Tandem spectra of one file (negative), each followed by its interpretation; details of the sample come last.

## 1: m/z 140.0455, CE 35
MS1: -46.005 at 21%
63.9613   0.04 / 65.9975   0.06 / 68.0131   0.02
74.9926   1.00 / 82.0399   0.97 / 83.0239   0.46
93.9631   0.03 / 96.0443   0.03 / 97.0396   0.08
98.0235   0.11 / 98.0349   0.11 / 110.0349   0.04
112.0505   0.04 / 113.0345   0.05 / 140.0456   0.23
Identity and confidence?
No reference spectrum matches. Formula: undetermined. Losses from the precursor: C2H2O to 98.0349. By mass alone: 97.0396 C4H5N2O-, 83.0239 C3H3N2O-. Eluted at 23.4 min.

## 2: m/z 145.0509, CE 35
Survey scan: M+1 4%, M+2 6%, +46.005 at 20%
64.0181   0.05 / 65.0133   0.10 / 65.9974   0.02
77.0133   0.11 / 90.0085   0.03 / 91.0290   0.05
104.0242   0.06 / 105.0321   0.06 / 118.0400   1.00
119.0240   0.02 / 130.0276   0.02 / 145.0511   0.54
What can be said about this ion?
C7H5N4-; most likely C7H6N4 as [M-H]-. No structure assigned. Eluted at 23.4 min.
Peaks:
145.0511 = C7H5N4- (precursor)
118.0400 = C6H4N3- loss of HCN
91.0290 = C5H3N2- loss of C2H2N2
77.0133 = C4HN2- loss of C3H4N2
65.0133 = C3HN2- loss of C4H4N2
64.0181 = C4H2N- loss of C3H3N3

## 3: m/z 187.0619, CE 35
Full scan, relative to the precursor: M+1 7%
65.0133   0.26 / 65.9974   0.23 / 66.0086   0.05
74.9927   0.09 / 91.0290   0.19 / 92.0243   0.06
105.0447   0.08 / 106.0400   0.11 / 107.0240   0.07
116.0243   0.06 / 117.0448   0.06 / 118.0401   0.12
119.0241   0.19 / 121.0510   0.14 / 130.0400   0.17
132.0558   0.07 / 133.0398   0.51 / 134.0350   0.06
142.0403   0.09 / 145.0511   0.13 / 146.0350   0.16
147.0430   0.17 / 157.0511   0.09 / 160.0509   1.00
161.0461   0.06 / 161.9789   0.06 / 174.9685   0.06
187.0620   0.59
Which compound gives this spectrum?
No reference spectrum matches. Candidate ion formulas, none certain: C9H7N4O- 0.65. If C9H7N4O-: fragment formulas: 161.0461 C7H5N4O-, 160.0509 C8H6N3O-, 157.0511 C8H5N4-, 146.0350 C7H4N3O-, 145.0511 C7H5N4-, 134.0350 C6H4N3O-, 133.0398 C7H5N2O-, 132.0558 C7H6N3-, 130.0400 C7H4N3-, 121.0510 C5H5N4-, 118.0401 C6H4N3-, 117.0448 C7H5N2-, 107.0240 C5H3N2O-, 106.0400 C5H4N3-, 105.0447 C6H5N2-, 92.0243 C4H2N3-, 91.0290 C5H3N2-, 65.9974 C3NO-, 65.0133 C3HN2-. Losses from the precursor: HCN to 160.0509, C2H2O to 145.0511. Eluted at 23.5 min.

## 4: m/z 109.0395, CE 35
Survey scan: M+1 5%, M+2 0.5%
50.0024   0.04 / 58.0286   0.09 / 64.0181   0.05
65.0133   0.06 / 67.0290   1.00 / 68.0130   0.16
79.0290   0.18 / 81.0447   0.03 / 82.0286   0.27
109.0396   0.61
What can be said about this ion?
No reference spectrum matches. Formula: undetermined. Losses from the precursor: HCN to 82.0286, CH2O to 79.0290, C2H2O to 67.0290. By mass alone: 68.0130 C3H2NO-, 67.0290 C3H3N2-. Eluted at 23.5 min.

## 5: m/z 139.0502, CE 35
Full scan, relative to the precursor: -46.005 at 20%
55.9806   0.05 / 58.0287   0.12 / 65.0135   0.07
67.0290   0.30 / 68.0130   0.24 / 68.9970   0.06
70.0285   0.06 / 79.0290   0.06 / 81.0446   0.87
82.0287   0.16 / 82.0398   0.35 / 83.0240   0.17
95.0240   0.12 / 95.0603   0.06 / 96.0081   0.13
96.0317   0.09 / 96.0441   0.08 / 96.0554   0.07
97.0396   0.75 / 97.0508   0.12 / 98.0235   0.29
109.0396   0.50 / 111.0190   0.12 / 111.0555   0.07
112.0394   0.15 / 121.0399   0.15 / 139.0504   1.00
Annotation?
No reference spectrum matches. Candidate ion formulas, none certain: C6H7N2O2- 0.84. If C6H7N2O2-: main product ions: 121.0399 C6H5N2O-, 112.0394 C5H6NO2-, 111.0555 C5H7N2O-, 111.0190 C4H3N2O2-, 109.0396 C5H5N2O-, 98.0235 C4H4NO2-, 97.0396 C4H5N2O-, 96.0441 C5H6NO-, 96.0081 C4H2NO2-, 95.0603 C5H7N2-, 95.0240 C4H3N2O-, 83.0240 C3H3N2O-, 82.0287 C4H4NO-, 81.0446 C4H5N2-, 79.0290 C4H3N2-, 70.0285 C3H4NO-, 68.9970 C3HO2-, 68.0130 C3H2NO-, 67.0290 C3H3N2-, 65.0135 C3HN2-, 58.0287 C2H4NO-. Losses from the precursor: H2O to 121.0399, HCN to 112.0394, CH2O to 109.0396, C2H2O to 97.0396. Eluted at 23.5 min.

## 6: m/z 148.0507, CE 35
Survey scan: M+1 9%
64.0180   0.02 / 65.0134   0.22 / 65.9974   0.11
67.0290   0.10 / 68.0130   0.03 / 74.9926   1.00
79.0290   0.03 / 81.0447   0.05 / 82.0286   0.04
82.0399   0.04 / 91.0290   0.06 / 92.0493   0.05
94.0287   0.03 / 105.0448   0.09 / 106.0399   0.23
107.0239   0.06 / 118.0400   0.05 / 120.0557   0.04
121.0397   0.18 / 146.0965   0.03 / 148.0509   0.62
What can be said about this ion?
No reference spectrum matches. Formula: undetermined. Losses from the precursor: HCN to 121.0397, C2H2O to 106.0399. By mass alone: 67.0290 C3H3N2-. Eluted at 23.4 min.

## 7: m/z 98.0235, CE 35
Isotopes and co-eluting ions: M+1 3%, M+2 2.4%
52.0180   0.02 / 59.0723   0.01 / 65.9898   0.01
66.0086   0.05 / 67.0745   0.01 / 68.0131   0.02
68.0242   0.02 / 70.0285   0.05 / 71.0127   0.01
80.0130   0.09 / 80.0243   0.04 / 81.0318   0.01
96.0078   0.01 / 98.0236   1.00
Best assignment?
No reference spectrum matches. Formula: undetermined. Losses from the precursor: H2O to 80.0130, CO to 70.0285, CH2O to 68.0131, CH2O2 to 52.0180. By mass alone: 71.0127 C3H3O2-, 70.0285 C3H4NO-, 68.0131 C3H2NO-, 52.0180 C3H2N-. Eluted at 23.6 min.

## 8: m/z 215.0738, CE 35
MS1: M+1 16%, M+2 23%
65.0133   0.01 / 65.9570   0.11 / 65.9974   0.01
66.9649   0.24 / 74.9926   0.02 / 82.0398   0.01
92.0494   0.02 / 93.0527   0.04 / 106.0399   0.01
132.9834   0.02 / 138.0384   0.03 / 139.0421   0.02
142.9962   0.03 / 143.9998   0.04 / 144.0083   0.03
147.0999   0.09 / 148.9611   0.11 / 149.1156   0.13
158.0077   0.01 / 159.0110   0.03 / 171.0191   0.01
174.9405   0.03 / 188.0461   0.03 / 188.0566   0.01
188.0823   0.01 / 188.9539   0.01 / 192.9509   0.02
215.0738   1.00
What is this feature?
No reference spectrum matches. Formula: undetermined. Losses from the precursor: C4H8 to 159.0110. Eluted at 23.5 min.

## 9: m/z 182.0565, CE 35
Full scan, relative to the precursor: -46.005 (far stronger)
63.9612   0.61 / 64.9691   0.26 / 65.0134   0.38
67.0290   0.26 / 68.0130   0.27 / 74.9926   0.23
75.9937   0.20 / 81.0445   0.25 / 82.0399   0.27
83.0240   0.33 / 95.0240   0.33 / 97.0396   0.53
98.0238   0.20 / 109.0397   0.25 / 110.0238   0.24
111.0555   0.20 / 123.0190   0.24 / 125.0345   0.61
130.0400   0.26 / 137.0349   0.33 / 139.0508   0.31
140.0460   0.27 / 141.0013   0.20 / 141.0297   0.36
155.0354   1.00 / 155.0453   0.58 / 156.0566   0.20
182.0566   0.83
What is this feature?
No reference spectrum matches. Formula: undetermined. Losses from the precursor: HCN to 155.0453, C2H2O to 140.0460, HNCO to 139.0508, CH3NO to 137.0349. By mass alone: 111.0555 C5H7N2O-, 110.0238 C5H4NO2-, 98.0238 C4H4NO2-, 97.0396 C4H5N2O-, 83.0240 C3H3N2O-, 68.0130 C3H2NO-, 67.0290 C3H3N2-. Eluted at 23.4 min.

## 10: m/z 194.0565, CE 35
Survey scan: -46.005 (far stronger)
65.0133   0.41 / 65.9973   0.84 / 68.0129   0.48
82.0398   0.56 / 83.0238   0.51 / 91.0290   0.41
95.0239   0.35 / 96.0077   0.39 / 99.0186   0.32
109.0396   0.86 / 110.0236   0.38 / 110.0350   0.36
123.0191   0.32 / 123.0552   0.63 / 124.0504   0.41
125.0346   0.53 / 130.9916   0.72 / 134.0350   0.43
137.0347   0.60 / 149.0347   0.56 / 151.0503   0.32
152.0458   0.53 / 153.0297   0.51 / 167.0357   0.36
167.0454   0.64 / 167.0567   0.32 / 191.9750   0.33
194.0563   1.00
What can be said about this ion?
Tentative composition C8H8N3O3-. This scan alone may not settle the call. Eluted at 23.5 min.
Peaks:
194.0563 = C8H8N3O3- (precursor)
167.0454 = C7H7N2O3- loss of HCN
153.0297 = C6H5N2O3- loss of C2H3N
152.0458 = C6H6N3O2- loss of C2H2O
151.0503 = C7H7N2O2- loss of HNCO
149.0347 = C7H5N2O2- loss of CH3NO
137.0347 = C6H5N2O2- loss of C2H3NO
134.0350 = C6H4N3O- loss of C2H4O2
125.0346 = C5H5N2O2- loss of C3H3NO
124.0504 = C5H6N3O- loss of C3H2O2
123.0552 = C6H7N2O- loss of C2HNO2
123.0191 = C5H3N2O2- loss of C3H5NO
110.0350 = C4H4N3O- loss of C4H4O2
110.0236 = C5H4NO2- loss of C3H4N2O
109.0396 = C5H5N2O- loss of C3H3NO2
99.0186 = C3H3N2O2- loss of C5H5NO
96.0077 = C4H2NO2- loss of C4H6N2O
95.0239 = C4H3N2O- loss of C4H5NO2
91.0290 = C5H3N2-
83.0238 = C3H3N2O-
82.0398 = C3H4N3-
68.0129 = C3H2NO-
65.9973 = C3NO-
65.0133 = C3HN2-

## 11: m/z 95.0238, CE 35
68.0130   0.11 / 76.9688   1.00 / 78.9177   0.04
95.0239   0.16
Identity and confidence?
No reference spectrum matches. Formula: undetermined. By mass alone: 68.0130 C3H2NO-. The spectrum may be mixed. Eluted at 23.4 min.

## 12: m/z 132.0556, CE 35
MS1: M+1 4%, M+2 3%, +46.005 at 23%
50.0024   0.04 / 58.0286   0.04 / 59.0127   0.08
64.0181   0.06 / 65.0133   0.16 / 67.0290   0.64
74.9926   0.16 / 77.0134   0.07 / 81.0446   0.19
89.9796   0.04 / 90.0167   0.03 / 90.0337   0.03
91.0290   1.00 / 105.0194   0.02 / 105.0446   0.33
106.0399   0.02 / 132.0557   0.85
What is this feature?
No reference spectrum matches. Candidate ion formulas, none certain: C7H6N3- 0.73. Top candidate: [M-H]- of C7H7N3. If C7H6N3-: assigned ions: 105.0446 C6H5N2-, 91.0290 C5H3N2-, 77.0134 C4HN2-, 67.0290 C3H3N2-, 65.0133 C3HN2-, 64.0181 C4H2N-, 50.0024 C3N-. Losses from the precursor: HCN to 105.0446. Eluted at 23.4 min.

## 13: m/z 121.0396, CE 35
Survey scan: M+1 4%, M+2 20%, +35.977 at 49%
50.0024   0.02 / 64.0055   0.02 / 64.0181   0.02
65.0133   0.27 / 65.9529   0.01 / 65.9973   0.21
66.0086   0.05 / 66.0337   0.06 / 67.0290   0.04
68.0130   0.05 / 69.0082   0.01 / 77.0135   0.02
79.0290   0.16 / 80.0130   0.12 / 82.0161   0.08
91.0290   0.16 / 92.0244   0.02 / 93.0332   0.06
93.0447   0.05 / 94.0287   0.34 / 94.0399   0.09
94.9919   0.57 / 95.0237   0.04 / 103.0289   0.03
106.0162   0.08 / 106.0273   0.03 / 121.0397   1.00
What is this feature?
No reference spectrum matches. Formula: undetermined. Losses from the precursor: HCN to 94.0287, CH2O to 91.0290, C2H2O to 79.0290. By mass alone: 68.0130 C3H2NO-, 67.0290 C3H3N2-. Eluted at 23.5 min.

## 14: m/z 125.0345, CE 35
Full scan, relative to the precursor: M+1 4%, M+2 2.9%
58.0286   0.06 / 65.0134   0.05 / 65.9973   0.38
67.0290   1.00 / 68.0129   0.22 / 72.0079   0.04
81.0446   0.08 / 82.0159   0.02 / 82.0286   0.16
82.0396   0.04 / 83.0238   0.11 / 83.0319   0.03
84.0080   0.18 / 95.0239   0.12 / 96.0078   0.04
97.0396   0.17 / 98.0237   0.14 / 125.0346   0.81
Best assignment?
Tentative composition C5H5N2O2-. This spectrum alone may not be enough to confirm it. Eluted at 23.5 min.
Peaks:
125.0346 = C5H5N2O2- (precursor)
98.0237 = C4H4NO2- loss of HCN
97.0396 = C4H5N2O- loss of CO
96.0078 = C4H2NO2- loss of CH3N
95.0239 = C4H3N2O- loss of CH2O
84.0080 = C3H2NO2- loss of C2H3N
83.0238 = C3H3N2O- loss of C2H2O
82.0286 = C4H4NO- loss of HNCO
81.0446 = C4H5N2- loss of CO2
72.0079 = C2H2NO2- loss of C3H3N
68.0129 = C3H2NO- loss of C2H3NO
67.0290 = C3H3N2- loss of C2H2O2
65.9973 = C3NO- loss of C2H5NO
65.0134 = C3HN2- loss of C2H4O2
58.0286 = C2H4NO- loss of C3HNO

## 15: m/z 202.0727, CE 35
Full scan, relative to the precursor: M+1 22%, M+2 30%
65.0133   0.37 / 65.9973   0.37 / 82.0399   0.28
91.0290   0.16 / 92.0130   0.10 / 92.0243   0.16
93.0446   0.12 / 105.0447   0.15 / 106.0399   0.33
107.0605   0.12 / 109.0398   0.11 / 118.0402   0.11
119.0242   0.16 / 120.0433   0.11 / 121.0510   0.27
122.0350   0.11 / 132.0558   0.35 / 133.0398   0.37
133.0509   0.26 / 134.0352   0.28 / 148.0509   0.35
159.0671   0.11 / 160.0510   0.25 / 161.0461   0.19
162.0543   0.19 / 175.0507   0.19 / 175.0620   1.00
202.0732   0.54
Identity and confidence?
Tentative composition C9H8N5O-. Eluted at 23.6 min.
Peaks:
202.0732 = C9H8N5O- (precursor)
175.0620 = C8H7N4O- loss of HCN
161.0461 = C7H5N4O- loss of C2H3N
160.0510 = C8H6N3O- loss of CH2N2
159.0671 = C8H7N4- loss of HNCO
148.0509 = C7H6N3O- loss of C2H2N2
134.0352 = C6H4N3O- loss of C3H4N2
133.0509 = C6H5N4- loss of C3H3NO
133.0398 = C7H5N2O- loss of C2H3N3
132.0558 = C7H6N3- loss of C2H2N2O
122.0350 = C5H4N3O- loss of C4H4N2
121.0510 = C5H5N4- loss of C4H3NO
118.0402 = C6H4N3- loss of C3H4N2O
109.0398 = C5H5N2O- loss of C4H3N3
107.0605 = C6H7N2- loss of C3HN3O
106.0399 = C5H4N3- loss of C4H4N2O
105.0447 = C6H5N2- loss of C3H3N3O
93.0446 = C5H5N2-
92.0243 = C4H2N3-
91.0290 = C5H3N2-
82.0399 = C3H4N3-
65.9973 = C3NO-
65.0133 = C3HN2-

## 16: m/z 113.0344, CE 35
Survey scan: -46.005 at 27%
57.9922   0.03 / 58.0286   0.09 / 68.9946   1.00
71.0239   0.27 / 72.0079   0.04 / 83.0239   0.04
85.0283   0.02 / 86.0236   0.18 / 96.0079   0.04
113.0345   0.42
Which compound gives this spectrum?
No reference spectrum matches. Formula: undetermined. Losses from the precursor: HCN to 86.0236, C2H2O to 71.0239. By mass alone: 86.0236 C3H4NO2-, 71.0239 C2H3N2O-, 58.0286 C2H4NO-. Eluted at 23.5 min.

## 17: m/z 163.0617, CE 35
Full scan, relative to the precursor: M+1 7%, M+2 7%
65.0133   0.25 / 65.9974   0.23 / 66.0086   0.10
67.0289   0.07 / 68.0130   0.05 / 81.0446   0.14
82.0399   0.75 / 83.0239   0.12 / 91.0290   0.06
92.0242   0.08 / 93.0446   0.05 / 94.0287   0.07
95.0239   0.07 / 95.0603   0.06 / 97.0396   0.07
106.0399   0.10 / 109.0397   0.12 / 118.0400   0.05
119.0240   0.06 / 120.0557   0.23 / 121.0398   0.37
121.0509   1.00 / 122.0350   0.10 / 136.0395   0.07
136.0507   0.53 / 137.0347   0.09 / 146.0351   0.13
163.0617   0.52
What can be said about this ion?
Tentative composition C7H7N4O-. This spectrum alone may not be enough to confirm it. Eluted at 23.5 min.
Peaks:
163.0617 = C7H7N4O- (precursor)
146.0351 = C7H4N3O- loss of NH3
136.0507 = C6H6N3O- loss of HCN
122.0350 = C5H4N3O- loss of C2H3N
121.0509 = C5H5N4- loss of C2H2O
121.0398 = C6H5N2O- loss of CH2N2
120.0557 = C6H6N3- loss of HNCO
118.0400 = C6H4N3- loss of CH3NO
109.0397 = C5H5N2O- loss of C2H2N2
106.0399 = C5H4N3- loss of C2H3NO
97.0396 = C4H5N2O- loss of C3H2N2
95.0603 = C5H7N2- loss of C2N2O
95.0239 = C4H3N2O- loss of C3H4N2
94.0287 = C5H4NO- loss of C2H3N3
93.0446 = C5H5N2- loss of C2H2N2O
92.0242 = C4H2N3- loss of C3H5NO
91.0290 = C5H3N2- loss of C2H4N2O
83.0239 = C3H3N2O- loss of C4H4N2
82.0399 = C3H4N3- loss of C4H3NO
81.0446 = C4H5N2- loss of C3H2N2O
68.0130 = C3H2NO- loss of C4H5N3
67.0289 = C3H3N2- loss of C4H4N2O
65.9974 = C3NO- loss of C4H7N3
65.0133 = C3HN2- loss of C4H6N2O

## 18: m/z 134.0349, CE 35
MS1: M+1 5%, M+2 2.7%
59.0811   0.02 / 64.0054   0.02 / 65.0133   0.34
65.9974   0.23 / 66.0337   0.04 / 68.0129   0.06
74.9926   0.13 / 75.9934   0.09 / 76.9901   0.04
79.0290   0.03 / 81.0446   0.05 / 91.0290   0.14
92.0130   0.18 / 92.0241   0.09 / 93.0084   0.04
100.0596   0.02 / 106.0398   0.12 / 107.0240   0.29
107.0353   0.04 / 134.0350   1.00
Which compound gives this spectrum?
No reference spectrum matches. Candidate ion formulas, none certain: C6H4N3O- 0.87. Top candidate: [M-H]- of C6H5N3O. If C6H4N3O-: main product ions: 107.0240 C5H3N2O-, 106.0398 C5H4N3-, 93.0084 C4HN2O-, 92.0241 C4H2N3-, 91.0290 C5H3N2-, 79.0290 C4H3N2-, 68.0129 C3H2NO-, 66.0337 C4H4N-, 65.9974 C3NO-, 65.0133 C3HN2-. Losses from the precursor: HCN to 107.0240, CO to 106.0398, C2H2O to 92.0241, HNCO to 91.0290. Eluted at 23.5 min.

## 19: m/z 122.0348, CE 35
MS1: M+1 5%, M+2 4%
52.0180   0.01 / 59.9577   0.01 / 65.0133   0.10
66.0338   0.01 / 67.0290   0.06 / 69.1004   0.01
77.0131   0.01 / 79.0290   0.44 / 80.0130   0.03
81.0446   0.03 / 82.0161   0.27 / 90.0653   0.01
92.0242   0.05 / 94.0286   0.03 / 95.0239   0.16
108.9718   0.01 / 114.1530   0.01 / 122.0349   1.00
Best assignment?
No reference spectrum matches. Candidate ion formulas, none certain: C5H4N3O- 0.86. Top candidate: [M-H]- of C5H5N3O. If C5H4N3O-: peaks explained: 95.0239 C4H3N2O-, 92.0242 C4H2N3-, 80.0130 C4H2NO-, 79.0290 C4H3N2-, 67.0290 C3H3N2-, 65.0133 C3HN2-. Losses from the precursor: HCN to 95.0239, CH2O to 92.0242, HNCO to 79.0290. Eluted at 23.5 min.

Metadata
MS platform: Q Exactive
Run details: material: standard mix of compounds in water; run type: standard; method: HILIC negative mode DDA; sample source: Standards; chromatography: HILIC; SeQuant ZIC- pHILIC (150 x 2.1mm,5um)
Data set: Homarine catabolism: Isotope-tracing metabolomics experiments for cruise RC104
